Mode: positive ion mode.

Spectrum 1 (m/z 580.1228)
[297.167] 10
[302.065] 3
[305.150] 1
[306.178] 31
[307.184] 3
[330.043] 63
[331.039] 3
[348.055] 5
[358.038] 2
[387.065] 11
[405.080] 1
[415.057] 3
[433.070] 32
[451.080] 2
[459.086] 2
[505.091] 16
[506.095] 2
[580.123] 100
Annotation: Tentative composition C24H26N3O12S+. This scan alone may not settle the call. RT 60 s.
Peak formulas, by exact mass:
  m/z 505.091 C22H21N2O10S+ loss of C2H5NO2
  m/z 580.123 precursor

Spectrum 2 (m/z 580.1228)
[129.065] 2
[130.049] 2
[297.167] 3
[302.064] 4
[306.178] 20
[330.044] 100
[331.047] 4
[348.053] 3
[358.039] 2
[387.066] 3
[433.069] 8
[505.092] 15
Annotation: Tentative composition C24H26N3O12S+. This scan alone may not settle the call. RT 60 s.
Peak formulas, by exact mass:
  m/z 505.092 C22H21N2O10S+ loss of C2H5NO2

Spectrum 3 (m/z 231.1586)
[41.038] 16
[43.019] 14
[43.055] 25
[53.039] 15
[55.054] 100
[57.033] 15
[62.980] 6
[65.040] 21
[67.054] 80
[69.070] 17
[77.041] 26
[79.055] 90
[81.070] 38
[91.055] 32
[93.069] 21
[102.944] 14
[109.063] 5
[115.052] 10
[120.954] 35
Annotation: Ion C12H23O4+, likely [M+H]+ of C12H22O4; structure open. RT 66 s.
Peak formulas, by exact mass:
  m/z 41.038 C3H5+ loss of C9H18O4
  m/z 43.019 C2H3O+ loss of C10H20O3
  m/z 43.055 C3H7+ loss of C9H16O4
  m/z 53.039 C4H5+ loss of C8H18O4
  m/z 55.054 C4H7+ loss of C8H16O4
  m/z 57.033 C3H5O+ loss of C9H18O3
  m/z 65.040 C5H5+ loss of C7H18O4
  m/z 67.054 C5H7+ loss of C7H16O4
  m/z 69.070 C5H9+ loss of C7H14O4
  m/z 79.055 C6H7+ loss of C6H16O4
  m/z 81.070 C6H9+ loss of C6H14O4
  m/z 91.055 C7H7+ loss of C5H16O4
  m/z 93.069 C7H9+ loss of C5H14O4
  m/z 109.063 C7H9O+ loss of C5H14O3
  m/z 115.052 C9H7+ loss of C3H16O4

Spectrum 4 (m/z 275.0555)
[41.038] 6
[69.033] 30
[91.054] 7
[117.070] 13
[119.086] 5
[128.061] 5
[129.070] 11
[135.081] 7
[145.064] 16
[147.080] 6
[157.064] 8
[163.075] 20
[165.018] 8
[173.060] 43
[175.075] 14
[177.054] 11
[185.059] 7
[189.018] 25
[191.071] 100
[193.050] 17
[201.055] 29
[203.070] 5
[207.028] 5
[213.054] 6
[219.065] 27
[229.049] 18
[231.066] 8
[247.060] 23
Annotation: Likely metal adduct ion. RT 84 s.

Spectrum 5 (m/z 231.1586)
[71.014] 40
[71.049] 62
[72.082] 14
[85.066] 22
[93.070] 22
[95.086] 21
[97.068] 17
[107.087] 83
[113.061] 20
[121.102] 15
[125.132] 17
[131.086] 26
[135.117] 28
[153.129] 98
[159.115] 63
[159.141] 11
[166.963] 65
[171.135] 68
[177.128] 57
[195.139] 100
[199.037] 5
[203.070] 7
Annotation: Tentative composition C12H23O4+. RT 67 s.
Peak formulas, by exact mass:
  m/z 71.014 C3H3O2+ loss of C9H20O2
  m/z 71.049 C4H7O+ loss of C8H16O3
  m/z 85.066 C5H9O+ loss of C7H14O3
  m/z 93.070 C7H9+ loss of C5H14O4
  m/z 95.086 C7H11+ loss of C5H12O4
  m/z 107.087 C8H11+ loss of C4H12O4
  m/z 113.061 C6H9O2+ loss of C6H14O2
  m/z 121.102 C9H13+ loss of C3H10O4
  m/z 125.132 C9H17+ loss of C3H6O4
  m/z 131.086 C10H11+ loss of C2H12O4
  m/z 135.117 C10H15+ loss of C2H8O4
  m/z 159.115 C12H15+ loss of H8O4
  m/z 177.128 C12H17O+ loss of 3 H2O
  m/z 195.139 C12H19O2+ loss of 2 H2O

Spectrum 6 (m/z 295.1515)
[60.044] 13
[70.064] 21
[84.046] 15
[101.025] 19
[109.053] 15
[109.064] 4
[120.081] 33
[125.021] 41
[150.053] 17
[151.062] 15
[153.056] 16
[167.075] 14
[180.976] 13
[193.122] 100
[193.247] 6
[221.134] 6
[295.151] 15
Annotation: By mass alone: 84.046 C4H6NO+, 70.064 C4H8N+, 60.044 C2H6NO+. No confident formula. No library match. RT 63 s.

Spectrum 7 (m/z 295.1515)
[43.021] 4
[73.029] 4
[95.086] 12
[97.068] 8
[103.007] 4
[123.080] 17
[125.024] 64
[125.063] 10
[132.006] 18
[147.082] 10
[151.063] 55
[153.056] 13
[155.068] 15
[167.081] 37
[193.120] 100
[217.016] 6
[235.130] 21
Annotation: Tentative composition C14H24NaO5+. This spectrum alone may not be enough to confirm it. RT 65 s.
Possible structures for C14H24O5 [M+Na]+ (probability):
  CC(=O)OC1CC(C(C)(C)O)C(OC(C)=O)CC1C: 17%
  CC(=O)OCC(C)C1OCC(OC(C)=O)C(C)C1C: 3%
  CCC1(C(C)C)OC(OC(C)=O)C(OC(C)=O)C1C: 3%
  something else: 77%
Peak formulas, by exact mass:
  m/z 95.086 C7H11+
  m/z 123.080 C8H11O+ loss of C6H13NaO4
  m/z 125.024 C6H5O3+ loss of C8H19NaO2
  m/z 235.130 C12H20NaO3+ loss of C2H4O2

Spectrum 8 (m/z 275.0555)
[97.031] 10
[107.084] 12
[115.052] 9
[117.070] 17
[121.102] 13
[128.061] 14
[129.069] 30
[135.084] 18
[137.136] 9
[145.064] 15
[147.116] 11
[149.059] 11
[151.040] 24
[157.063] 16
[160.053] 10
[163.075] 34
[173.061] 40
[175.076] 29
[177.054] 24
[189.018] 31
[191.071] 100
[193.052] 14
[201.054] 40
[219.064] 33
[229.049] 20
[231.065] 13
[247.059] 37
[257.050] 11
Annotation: Likely metal adduct ion. RT 81 s.

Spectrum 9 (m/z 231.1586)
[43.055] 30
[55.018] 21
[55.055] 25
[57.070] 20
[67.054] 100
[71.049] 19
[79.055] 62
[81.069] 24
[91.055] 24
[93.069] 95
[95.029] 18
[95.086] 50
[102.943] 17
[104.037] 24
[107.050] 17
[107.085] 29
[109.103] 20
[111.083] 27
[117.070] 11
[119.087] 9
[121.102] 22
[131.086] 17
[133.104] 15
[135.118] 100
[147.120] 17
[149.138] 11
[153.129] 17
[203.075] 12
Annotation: Ion C12H23O4+, likely [M+H]+ of C12H22O4; structure open. RT 66 s.
Peak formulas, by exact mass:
  m/z 43.055 C3H7+ loss of C9H16O4
  m/z 55.018 C3H3O+ loss of C9H20O3
  m/z 55.055 C4H7+ loss of C8H16O4
  m/z 57.070 C4H9+ loss of C8H14O4
  m/z 67.054 C5H7+ loss of C7H16O4
  m/z 71.049 C4H7O+ loss of C8H16O3
  m/z 79.055 C6H7+ loss of C6H16O4
  m/z 81.069 C6H9+ loss of C6H14O4
  m/z 91.055 C7H7+ loss of C5H16O4
  m/z 93.069 C7H9+ loss of C5H14O4
  m/z 95.086 C7H11+ loss of C5H12O4
  m/z 107.050 C7H7O+ loss of C5H16O3
  m/z 107.085 C8H11+ loss of C4H12O4
  m/z 117.070 C9H9+ loss of C3H14O4
  m/z 121.102 C9H13+ loss of C3H10O4
  m/z 131.086 C10H11+ loss of C2H12O4
  m/z 135.118 C10H15+ loss of C2H8O4

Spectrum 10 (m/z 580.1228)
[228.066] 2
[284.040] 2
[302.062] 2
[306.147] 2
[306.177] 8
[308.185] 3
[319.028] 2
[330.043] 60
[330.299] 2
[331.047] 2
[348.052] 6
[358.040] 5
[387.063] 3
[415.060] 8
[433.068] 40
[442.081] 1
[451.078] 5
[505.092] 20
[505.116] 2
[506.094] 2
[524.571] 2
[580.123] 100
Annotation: Tentative composition C24H26N3O12S+. This scan alone may not settle the call. RT 62 s.
Peak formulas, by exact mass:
  m/z 505.092 C22H21N2O10S+ loss of C2H5NO2
  m/z 580.123 precursor

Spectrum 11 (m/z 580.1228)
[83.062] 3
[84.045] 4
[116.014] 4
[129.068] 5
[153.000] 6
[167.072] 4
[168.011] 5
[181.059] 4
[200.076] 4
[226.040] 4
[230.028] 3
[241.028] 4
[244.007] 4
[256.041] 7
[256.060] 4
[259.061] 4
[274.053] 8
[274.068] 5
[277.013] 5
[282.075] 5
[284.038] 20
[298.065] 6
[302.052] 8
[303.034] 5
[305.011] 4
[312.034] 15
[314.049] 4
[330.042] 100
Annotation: Tentative composition C24H26N3O12S+. RT 62 s.
Peak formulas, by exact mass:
  m/z 153.000 C7H5O2S+
  m/z 168.011 C7H6NO2S+

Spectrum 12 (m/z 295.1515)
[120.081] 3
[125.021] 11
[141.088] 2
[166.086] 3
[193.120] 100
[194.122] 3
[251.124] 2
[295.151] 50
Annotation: Tentative composition C11H23N2O7+. This spectrum alone may not be enough to confirm it. Some main peaks are unassigned, so the spectrum may be mixed. RT 61 s.

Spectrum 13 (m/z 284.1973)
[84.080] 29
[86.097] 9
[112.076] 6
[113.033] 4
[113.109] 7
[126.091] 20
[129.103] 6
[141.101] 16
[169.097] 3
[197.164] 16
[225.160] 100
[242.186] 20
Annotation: Ion C14H26N3O3+, likely [M+H]+ of C14H25N3O3; structure open. RT 58 s.
Possible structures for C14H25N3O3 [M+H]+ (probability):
  CC(=O)NCCCCC1NC(=O)C(CC(C)C)NC1=O (in silico): 13%
  something else: 87%
Peak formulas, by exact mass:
  m/z 84.080 C5H10N+
  m/z 86.097 C5H12N+ loss of C9H14N2O3
  m/z 112.076 C6H10NO+ loss of C8H16N2O2
  m/z 113.109 C6H13N2+ loss of C8H13NO3
  m/z 126.091 C7H12NO+ loss of C7H14N2O2
  m/z 129.103 C6H13N2O+ loss of C8H13NO2
  m/z 141.101 C7H13N2O+ loss of C7H13NO2
  m/z 197.164 C11H21N2O+ loss of C3H5NO2
  m/z 225.160 C12H21N2O2+ loss of C2H5NO
  m/z 242.186 C12H24N3O2+ loss of C2H2O

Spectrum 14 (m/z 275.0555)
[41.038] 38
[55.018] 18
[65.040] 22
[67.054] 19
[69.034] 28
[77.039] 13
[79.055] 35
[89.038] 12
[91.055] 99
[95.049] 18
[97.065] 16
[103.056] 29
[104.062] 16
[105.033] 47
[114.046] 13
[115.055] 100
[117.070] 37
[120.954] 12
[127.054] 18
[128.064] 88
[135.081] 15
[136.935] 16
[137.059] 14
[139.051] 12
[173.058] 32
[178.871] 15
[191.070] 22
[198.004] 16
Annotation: Tentative composition C14H11O6+. RT 81 s.
Peak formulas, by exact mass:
  m/z 41.038 C3H5+
  m/z 55.018 C3H3O+
  m/z 65.040 C5H5+
  m/z 69.034 C4H5O+
  m/z 77.039 C6H5+ loss of C8H6O6
  m/z 79.055 C6H7+ loss of C8H4O6
  m/z 89.038 C7H5+ loss of C7H6O6
  m/z 91.055 C7H7+ loss of C7H4O6
  m/z 95.049 C6H7O+ loss of C8H4O5
  m/z 103.056 C8H7+ loss of C6H4O6
  m/z 105.033 C7H5O+ loss of C7H6O5
  m/z 115.055 C9H7+ loss of C5H4O6
  m/z 127.054 C10H7+ loss of C4H4O6
  m/z 173.058 C11H9O2+ loss of C3H2O4
  m/z 191.070 C11H11O3+ loss of C3O3

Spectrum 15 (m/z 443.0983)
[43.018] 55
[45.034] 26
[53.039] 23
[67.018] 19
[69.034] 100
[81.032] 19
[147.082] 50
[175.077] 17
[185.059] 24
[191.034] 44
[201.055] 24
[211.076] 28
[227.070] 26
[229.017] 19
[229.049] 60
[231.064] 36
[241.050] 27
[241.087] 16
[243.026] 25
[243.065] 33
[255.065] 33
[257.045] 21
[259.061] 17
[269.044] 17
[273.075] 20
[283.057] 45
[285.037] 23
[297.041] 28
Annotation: Ion C22H19O10+, likely [M+H]+ of C22H18O10; structure open. This scan alone may not settle the call. RT 83 s.
Peak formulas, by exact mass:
  m/z 43.018 C2H3O+
  m/z 45.034 C2H5O+
  m/z 53.039 C4H5+
  m/z 67.018 C4H3O+
  m/z 69.034 C4H5O+
  m/z 81.032 C5H5O+
  m/z 147.082 C10H11O+
  m/z 185.059 C12H9O2+
  m/z 191.034 C10H7O4+
  m/z 201.055 C12H9O3+
  m/z 211.076 C14H11O2+
  m/z 227.070 C14H11O3+
  m/z 229.017 C5H9O10+
  m/z 229.049 C13H9O4+
  m/z 231.064 C13H11O4+
  m/z 241.050 C14H9O4+
  m/z 241.087 C15H13O3+
  m/z 243.026 C13H7O5+
  m/z 243.065 C14H11O4+
  m/z 255.065 C15H11O4+ loss of C7H8O6
  m/z 257.045 C14H9O5+ loss of C8H10O5
  m/z 259.061 C14H11O5+ loss of C8H8O5
  m/z 269.044 C15H9O5+ loss of C7H10O5
  m/z 273.075 C15H13O5+ loss of C7H6O5
  m/z 283.057 C16H11O5+ loss of C6H8O5
  m/z 285.037 C15H9O6+ loss of C7H10O4
  m/z 297.041 C16H9O6+ loss of C6H10O4

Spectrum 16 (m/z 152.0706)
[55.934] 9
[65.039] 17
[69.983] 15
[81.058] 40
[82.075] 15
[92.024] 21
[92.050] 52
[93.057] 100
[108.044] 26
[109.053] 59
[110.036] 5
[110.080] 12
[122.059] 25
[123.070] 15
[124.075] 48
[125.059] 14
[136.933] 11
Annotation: [M+H]+ of C8H9NO2; best candidate, uncertain: N-(4-methoxyphenyl)formamide, COc1ccc(NC=O)cc1. Class: Benzene and substituted derivatives. RT 64 s.
Possible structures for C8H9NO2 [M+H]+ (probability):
  N-(4-methoxyphenyl)formamide, COc1ccc(NC=O)cc1: 64%
  4-(methoxyamino)benzaldehyde, CONc1ccc(C=O)cc1: 4%
  something else: 32%
Peak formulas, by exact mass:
  m/z 65.039 C5H5+ loss of C3H5NO2
  m/z 92.050 C6H6N+ loss of C2H4O2
  m/z 108.044 C6H6NO+ loss of C2H4O
  m/z 122.059 C7H8NO+ loss of CH2O
  m/z 124.075 C7H10NO+ loss of CO
  m/z 125.059 C7H9O2+ loss of HCN

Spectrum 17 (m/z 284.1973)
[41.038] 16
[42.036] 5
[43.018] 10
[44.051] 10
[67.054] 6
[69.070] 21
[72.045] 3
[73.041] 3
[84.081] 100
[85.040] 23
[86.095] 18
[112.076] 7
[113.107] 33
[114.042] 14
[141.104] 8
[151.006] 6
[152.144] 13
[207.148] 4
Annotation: The ion is C14H26N3O3+. This scan alone may not settle the call. RT 60 s.
Possible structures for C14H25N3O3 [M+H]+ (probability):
  CC(=O)NCCCCC1NC(=O)C(CC(C)C)NC1=O (in silico): 12%
  something else: 88%
Peak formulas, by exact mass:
  m/z 41.038 C3H5+
  m/z 43.018 C2H3O+
  m/z 44.051 C2H6N+
  m/z 67.054 C5H7+
  m/z 69.070 C5H9+
  m/z 84.081 C5H10N+
  m/z 85.040 C3H5N2O+ loss of C11H21NO2
  m/z 86.095 C5H12N+ loss of C9H14N2O3
  m/z 112.076 C6H10NO+ loss of C8H16N2O2
  m/z 113.107 C6H13N2+ loss of C8H13NO3
  m/z 152.144 C10H18N+ loss of C4H8N2O3
  m/z 207.148 C12H19N2O+ loss of C2H7NO2

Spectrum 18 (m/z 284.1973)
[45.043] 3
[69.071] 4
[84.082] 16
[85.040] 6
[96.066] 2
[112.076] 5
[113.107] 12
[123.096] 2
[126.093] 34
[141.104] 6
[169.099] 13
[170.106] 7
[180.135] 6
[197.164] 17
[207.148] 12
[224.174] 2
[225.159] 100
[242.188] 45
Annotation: Ion C14H26N3O3+, likely [M+H]+ of C14H25N3O3; structure open. RT 60 s.
Possible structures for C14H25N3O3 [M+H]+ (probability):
  CC(=O)NCCCCC1NC(=O)C(CC(C)C)NC1=O (in silico): 13%
  something else: 87%
Peak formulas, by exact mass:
  m/z 84.082 C5H10N+
  m/z 85.040 C3H5N2O+ loss of C11H21NO2
  m/z 112.076 C6H10NO+ loss of C8H16N2O2
  m/z 113.107 C6H13N2+ loss of C8H13NO3
  m/z 169.099 C8H13N2O2+ loss of C6H13NO
  m/z 180.135 C6H18N3O3+ loss of C8H8
  m/z 197.164 C11H21N2O+ loss of C3H5NO2
  m/z 207.148 C12H19N2O+ loss of C2H7NO2
  m/z 225.159 C12H21N2O2+ loss of C2H5NO
  m/z 242.188 C12H24N3O2+ loss of C2H2O

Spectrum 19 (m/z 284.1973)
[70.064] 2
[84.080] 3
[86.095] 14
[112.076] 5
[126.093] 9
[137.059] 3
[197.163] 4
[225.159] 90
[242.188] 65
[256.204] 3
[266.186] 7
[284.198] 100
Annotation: Ion C14H26N3O3+, likely [M+H]+ of C14H25N3O3; structure open. RT 60 s.
Possible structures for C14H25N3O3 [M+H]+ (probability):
  CC(=O)NCCCCC1NC(=O)C(CC(C)C)NC1=O (in silico): 13%
  something else: 87%
Peak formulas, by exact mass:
  m/z 86.095 C5H12N+ loss of C9H14N2O3
  m/z 112.076 C6H10NO+ loss of C8H16N2O2
  m/z 197.163 C11H21N2O+ loss of C3H5NO2
  m/z 225.159 C12H21N2O2+ loss of C2H5NO
  m/z 242.188 C12H24N3O2+ loss of C2H2O
  m/z 266.186 C14H24N3O2+ loss of H2O
  m/z 284.198 precursor

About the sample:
Organism or sample type: Penicillium phoeniceum
MS platform: 6545 Q-TOF LC/MS
Study design: Wild type Penicillium species were grown on different media to find what triggers production of the pigment phoenicin. Runs cover several media for P. atrosanguineum, and CY30 versus CY90 media for four species.
Preparation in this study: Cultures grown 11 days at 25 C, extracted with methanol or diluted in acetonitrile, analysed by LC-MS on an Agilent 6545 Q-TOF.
Extract: diluted in acetonitrile
Genotype: wild type
Time: 11 days
Medium: CY90
Strain: DTO 259-B9
Dataset: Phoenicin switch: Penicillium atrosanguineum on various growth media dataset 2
